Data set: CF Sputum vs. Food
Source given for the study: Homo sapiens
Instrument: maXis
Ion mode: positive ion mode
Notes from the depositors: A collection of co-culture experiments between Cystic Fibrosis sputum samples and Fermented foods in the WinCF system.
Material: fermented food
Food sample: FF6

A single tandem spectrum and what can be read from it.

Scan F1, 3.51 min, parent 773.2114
97.0242/9|109.0264/11|110.0708/14|127.0397/12 C6H7O3+|133.0511/12|134.0342/10|145.0442/9|150.0526/9|157.0925/10|241.0848/9|273.0981/11 C12H17O7+|300.1480/10|300.1790/9|303.0504/100 C15H11O7+|304.0516/39|344.9535/10|380.1971/15 C24H28O4+•|408.0095/13|424.4577/15|429.0239/12|471.1590/9|479.0011/13|481.0699/10 C13H21O19+|509.9613/9|522.9667/10|603.2857/9|616.5649/12|769.1479/9
-> [M+H]+ of C33H40O21; a weak lead is quercetin-3-O-glc-1-3-rham-1-6-glucoside, CC1OC(OCC2OC(Oc3c(-c4ccc(O)c(O)c4)oc4cc(O)cc(O)c4c3=O)C(O)C(O)C2O)C(O)C(OC2OC(CO)C(O)C(O)C2O)C1O or something close to it.
